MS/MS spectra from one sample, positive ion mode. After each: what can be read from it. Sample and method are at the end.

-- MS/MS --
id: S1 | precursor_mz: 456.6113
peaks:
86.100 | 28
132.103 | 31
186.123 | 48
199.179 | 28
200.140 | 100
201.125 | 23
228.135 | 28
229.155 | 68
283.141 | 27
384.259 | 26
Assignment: Low-mass fragments fit 132.103 C6H14NO2+. No confident formula. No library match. Retention 3.5 min.

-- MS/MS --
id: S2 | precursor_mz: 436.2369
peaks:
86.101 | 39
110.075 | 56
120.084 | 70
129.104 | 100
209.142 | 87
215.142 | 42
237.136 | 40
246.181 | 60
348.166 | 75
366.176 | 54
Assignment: Low-mass fragments fit 129.104 C6H13N2O+. No confident formula. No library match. Retention 3.4 min.

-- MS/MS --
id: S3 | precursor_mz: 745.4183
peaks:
187.111 | 15 = C11H13N3+•
315.160 | 13
357.201 | 9
446.256 | 14
483.224 | 14 = C25H31N4O6+
614.329 | 10 = C30H44N7O7+
632.802 | 9
730.339 | 9
743.380 | 15
745.423 | 100 = C36H57N8O9+ precursor
Assignment: Best ion formula, uncertain: C36H57N8O9+. A better scan would help confirm this. Retention 4.2 min.

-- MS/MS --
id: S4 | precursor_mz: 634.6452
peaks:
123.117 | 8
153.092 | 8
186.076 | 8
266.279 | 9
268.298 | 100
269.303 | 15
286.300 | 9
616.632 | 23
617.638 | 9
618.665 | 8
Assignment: Best ion formula, uncertain: C42H84NO2+. Retention 10.4 min.

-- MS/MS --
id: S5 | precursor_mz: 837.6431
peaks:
184.073 | 100
389.303 | 11
651.523 | 21
653.542 | 13 = C38H74N2O4P+
653.601 | 10
655.559 | 11
695.626 | 12
776.587 | 15 = C45H81N2O6P+•
777.598 | 13
835.605 | 14
Assignment: A weak lead: PC O-40:6, C48H86NO7P, [M+NH4]+. Retention 8.7 min.

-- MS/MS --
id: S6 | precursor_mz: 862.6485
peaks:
137.132 | 6 = C10H17+
184.075 | 100
185.080 | 21
389.309 | 14 = C28H39N+•
474.368 | 7
603.536 | 16 = C39H71O4+
604.535 | 9
805.588 | 7
858.728 | 12
860.625 | 8
Assignment: Best ion formula, uncertain: C47H93NO10P+. Retention 9.6 min.

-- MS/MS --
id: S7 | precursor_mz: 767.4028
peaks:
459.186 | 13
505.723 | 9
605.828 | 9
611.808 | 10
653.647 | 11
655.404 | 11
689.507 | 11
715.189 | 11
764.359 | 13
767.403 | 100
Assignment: Ion C36H56N8NaO9+, likely [M+Na]+ of C36H56N8O9; structure open. Likely class: Polypeptides. This ion alone may not settle the call. Retention 4.3 min.

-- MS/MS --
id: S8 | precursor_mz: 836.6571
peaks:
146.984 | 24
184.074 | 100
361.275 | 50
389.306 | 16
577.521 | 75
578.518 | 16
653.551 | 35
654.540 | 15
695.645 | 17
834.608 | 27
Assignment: Best ion formula, uncertain: C45H92N2O9P+. The selected precursor is its M+1 isotope peak. Retention 8.2 min.

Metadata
Source: Homo sapiens
MS platform: maXis
Preparation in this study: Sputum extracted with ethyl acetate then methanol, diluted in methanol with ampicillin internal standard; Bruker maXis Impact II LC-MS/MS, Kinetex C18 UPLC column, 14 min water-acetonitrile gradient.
Clinical group: cystic fibrosis
Method: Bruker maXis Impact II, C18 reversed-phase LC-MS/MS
Material: sputum
Extract: ethyl acetate and methanol
Project: Longitudinal CF Sputum Samples
Repository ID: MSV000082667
